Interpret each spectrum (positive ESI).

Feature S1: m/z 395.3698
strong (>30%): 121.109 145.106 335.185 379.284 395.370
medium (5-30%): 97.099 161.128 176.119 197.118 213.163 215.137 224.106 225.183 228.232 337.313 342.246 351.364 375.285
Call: Ion formula probably C29H47+. This scan alone may not settle the call. Much of the strong signal is not assigned to this ion. RT = 9.4 min

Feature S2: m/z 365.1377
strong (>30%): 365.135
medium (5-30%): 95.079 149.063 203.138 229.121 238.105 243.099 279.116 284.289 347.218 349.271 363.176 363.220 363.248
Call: Ion formula probably C20H22NaO5+. Another ion of the same compound would help confirm this. RT = 9.4 min

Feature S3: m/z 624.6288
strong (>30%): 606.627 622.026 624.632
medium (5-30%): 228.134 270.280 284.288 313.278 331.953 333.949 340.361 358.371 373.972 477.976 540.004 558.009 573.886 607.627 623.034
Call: Ion formula probably C40H82NO3+. Much of the strong signal is not assigned to this ion. RT = 9.4 min

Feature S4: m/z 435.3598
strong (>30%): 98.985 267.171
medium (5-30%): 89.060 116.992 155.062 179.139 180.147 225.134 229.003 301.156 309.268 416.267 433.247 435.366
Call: Likely formula C24H51O4P ([M+H]+, ion C24H52O4P+). Likely class: Organic phosphoric acids and derivatives. Confidence 0.73. RT = 9.4 min.
Ranked candidates for C24H51O4P [M+H]+: didodecyl hydrogen phosphate, CCCCCCCCCCCCOP(=O)(O)OCCCCCCCCCCCC 29%; dodecyl dihexyl phosphate, CCCCCCCCCCCCOP(=O)(OCCCCCC)OCCCCCC 10%; Tris(2-ethylhexyl)phosphate, CCCCC(CC)COP(=O)(OCC(CC)CCCC)OCC(CC)CCCC 5%; bis(2-butyloctyl) hydrogen phosphate, CCCCCCC(CCCC)COP(=O)(O)OCC(CCCC)CCCCCC 4%; trioctyl phosphate, CCCCCCCCOP(=O)(OCCCCCCCC)OCCCCCCCC 3%; none of these 49%
Peaks: 267.171 C12H28O4P+; 98.985 H4O4P+

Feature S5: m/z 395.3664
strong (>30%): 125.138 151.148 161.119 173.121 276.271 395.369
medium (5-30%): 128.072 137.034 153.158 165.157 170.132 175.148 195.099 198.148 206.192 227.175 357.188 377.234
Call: Ion formula probably C29H47+. This scan alone may not settle the call. Much of the strong signal is not assigned to this ion. RT = 9.4 min

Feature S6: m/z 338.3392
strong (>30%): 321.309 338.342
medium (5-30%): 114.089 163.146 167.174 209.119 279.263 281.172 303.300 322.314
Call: Ion formula probably C22H44NO+. RT = 9.5 min

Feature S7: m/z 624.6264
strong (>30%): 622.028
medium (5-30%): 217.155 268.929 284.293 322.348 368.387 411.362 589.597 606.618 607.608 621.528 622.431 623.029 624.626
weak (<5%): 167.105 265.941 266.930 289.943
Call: Ion formula probably C40H82NO3+. Much of the strong signal is not assigned to this ion. RT = 9.5 min

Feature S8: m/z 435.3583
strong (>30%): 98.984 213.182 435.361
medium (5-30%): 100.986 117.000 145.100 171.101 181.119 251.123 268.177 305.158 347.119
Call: Tentatively Tris(2-ethylhexyl)phosphate, CCCCC(CC)COP(=O)(OCC(CC)CCCC)OCC(CC)CCCC (C24H51O4P, [M+H]+). RT = 9.5 min

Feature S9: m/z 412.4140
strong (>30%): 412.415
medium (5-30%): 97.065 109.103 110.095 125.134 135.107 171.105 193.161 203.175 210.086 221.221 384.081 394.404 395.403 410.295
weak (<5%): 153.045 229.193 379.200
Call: Ion formula probably C26H54NO2+. RT = 9.6 min

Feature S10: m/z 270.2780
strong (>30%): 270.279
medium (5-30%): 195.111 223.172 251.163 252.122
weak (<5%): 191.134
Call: Ion formula probably C17H36NO+. RT = 9.6 min

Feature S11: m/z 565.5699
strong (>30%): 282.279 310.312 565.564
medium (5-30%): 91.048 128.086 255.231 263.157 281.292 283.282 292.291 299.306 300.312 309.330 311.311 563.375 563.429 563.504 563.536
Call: [M+H]+ of C36H72N2O2; a weak lead is N-[2-(hexadecanoylamino)ethyl]octadecanamide, CCCCCCCCCCCCCCCCCC(=O)NCCNC(=O)CCCCCCCCCCCCCCC or something close to it. This scan alone may not settle the call. Confidence 0.69. RT = 9.6 min.
Ranked candidates for C36H72N2O2 [M+H]+: N-[2-(hexadecanoylamino)ethyl]octadecanamide, CCCCCCCCCCCCCCCCCC(=O)NCCNC(=O)CCCCCCCCCCCCCCC 69%; none of these 31%
Peaks: 565.564 precursor; 310.312 C20H40NO+; 299.306 C18H39N2O+; 282.279 C18H36NO+; 281.292 C18H37N2+; 255.231 C16H31O2+

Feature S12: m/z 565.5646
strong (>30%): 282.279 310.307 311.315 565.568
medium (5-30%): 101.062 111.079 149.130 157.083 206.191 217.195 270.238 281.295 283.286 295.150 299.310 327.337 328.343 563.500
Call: Ion formula probably C36H73N2O2+. Confidence 0.58. RT = 9.6 min.
Ranked candidates for C36H72N2O2 [M+H]+: N-[2-(hexadecanoylamino)ethyl]octadecanamide, CCCCCCCCCCCCCCCCCC(=O)NCCNC(=O)CCCCCCCCCCCCCCC 20%; N-[4-(hexadecanoylamino)butyl]hexadecanamide, CCCCCCCCCCCCCCCC(=O)NCCCCNC(=O)CCCCCCCCCCCCCCC 11%; none of these 69%
Peaks: 565.568 precursor; 327.337 C20H43N2O+; 310.307 C20H40NO+; 282.279 C18H36NO+; 281.295 C18H37N2+; 217.195 C16H25+; 206.191 C14H24N+; 111.079 C7H11O+

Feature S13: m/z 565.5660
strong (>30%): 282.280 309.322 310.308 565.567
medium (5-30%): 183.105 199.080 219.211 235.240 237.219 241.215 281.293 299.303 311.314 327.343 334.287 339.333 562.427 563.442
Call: [M+H]+ of C36H72N2O2; a weak lead is N-[2-(hexadecanoylamino)ethyl]octadecanamide, CCCCCCCCCCCCCCCCCC(=O)NCCNC(=O)CCCCCCCCCCCCCCC or something close to it. Confidence 0.70. RT = 9.6 min.
Ranked candidates for C36H72N2O2 [M+H]+: N-[2-(hexadecanoylamino)ethyl]octadecanamide, CCCCCCCCCCCCCCCCCC(=O)NCCNC(=O)CCCCCCCCCCCCCCC 70%; none of these 30%
Peaks: 565.567 precursor; 310.308 C20H40NO+; 299.303 C18H39N2O+; 282.280 C18H36NO+; 281.293 C18H37N2+; 241.215 C15H29O2+; 237.219 C16H29O+; 235.240 C17H31+; 219.211 C16H27+

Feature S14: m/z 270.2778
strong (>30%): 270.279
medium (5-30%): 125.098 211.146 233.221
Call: Ion formula C17H36NO+; adduct and structure open. This scan alone may not settle the call. RT = 9.6 min

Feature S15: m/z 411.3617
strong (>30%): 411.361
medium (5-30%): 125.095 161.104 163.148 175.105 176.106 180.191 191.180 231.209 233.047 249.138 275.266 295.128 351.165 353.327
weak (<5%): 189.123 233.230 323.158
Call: Ion formula probably C29H47O+. RT = 9.7 min

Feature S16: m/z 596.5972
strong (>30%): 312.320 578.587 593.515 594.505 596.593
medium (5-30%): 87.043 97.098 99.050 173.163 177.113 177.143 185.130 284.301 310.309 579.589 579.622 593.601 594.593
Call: Ion formula probably C38H78NO3+. Much of the strong signal is not assigned to this ion. RT = 9.7 min

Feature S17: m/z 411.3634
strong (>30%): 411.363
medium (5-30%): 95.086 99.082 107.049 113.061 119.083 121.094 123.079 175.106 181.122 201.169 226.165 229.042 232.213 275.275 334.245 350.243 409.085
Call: Ion formula probably C29H47O+. This scan alone may not settle the call. RT = 9.7 min

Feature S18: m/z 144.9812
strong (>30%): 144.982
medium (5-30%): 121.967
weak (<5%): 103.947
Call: Ion formula probably C2H7ClO3P+. This scan alone may not settle the call. RT = 9.7 min

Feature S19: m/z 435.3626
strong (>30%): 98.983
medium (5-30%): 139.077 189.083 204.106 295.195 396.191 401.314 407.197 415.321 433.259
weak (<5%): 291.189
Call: Ion formula probably C24H52O4P+. This scan alone may not settle the call. RT = 9.7 min

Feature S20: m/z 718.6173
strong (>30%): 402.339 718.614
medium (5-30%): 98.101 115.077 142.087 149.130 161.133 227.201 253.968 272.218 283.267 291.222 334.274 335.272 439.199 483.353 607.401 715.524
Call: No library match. No confident formula. By mass alone: 161.133 C12H17+, 142.087 C7H12NO2+. RT = 9.8 min

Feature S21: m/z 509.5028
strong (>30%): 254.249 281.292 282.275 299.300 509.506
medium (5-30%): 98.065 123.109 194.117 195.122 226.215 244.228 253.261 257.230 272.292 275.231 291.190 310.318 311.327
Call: Ion formula probably C32H65N2O2+. This scan alone may not settle the call. Much of the strong signal is not assigned to this ion. RT = 9.8 min

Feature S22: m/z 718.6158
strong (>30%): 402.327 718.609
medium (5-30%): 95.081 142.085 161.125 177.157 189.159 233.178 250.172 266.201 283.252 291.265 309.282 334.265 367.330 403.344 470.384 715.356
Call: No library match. No confident formula. RT = 9.8 min

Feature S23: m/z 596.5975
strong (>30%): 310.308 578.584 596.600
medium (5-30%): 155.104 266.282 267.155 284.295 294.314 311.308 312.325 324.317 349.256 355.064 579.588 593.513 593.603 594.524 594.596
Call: Likely the lipid Cer 38:0;O2 (C38H77NO3, [M+H]+). Confidence 0.75. RT = 9.8 min.
Peaks: 578.584 C38H76NO2+ (H2O lost); 312.325 C20H42NO+; 310.308 C20H40NO+; 294.314 C20H40N+; 284.295 C18H38NO+; 266.282 C18H36N+

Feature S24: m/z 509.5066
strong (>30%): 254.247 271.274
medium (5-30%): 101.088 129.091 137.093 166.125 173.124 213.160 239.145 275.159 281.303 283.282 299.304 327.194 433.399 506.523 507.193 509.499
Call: Ion formula probably C32H65N2O2+. This scan alone may not settle the call. Confidence 0.73. RT = 9.8 min.
Peaks: 509.499 precursor; 299.304 C18H39N2O+; 271.274 C16H35N2O+; 254.247 C16H32NO+; 213.160 C11H21N2O2+; 129.091 C7H13O2+

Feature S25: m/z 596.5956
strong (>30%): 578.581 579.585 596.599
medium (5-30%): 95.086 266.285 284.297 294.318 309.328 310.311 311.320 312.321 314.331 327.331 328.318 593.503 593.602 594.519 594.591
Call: Ion formula probably C38H78NO3+. RT = 9.8 min

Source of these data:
Acquired on: maXis
Run type: blank
Title: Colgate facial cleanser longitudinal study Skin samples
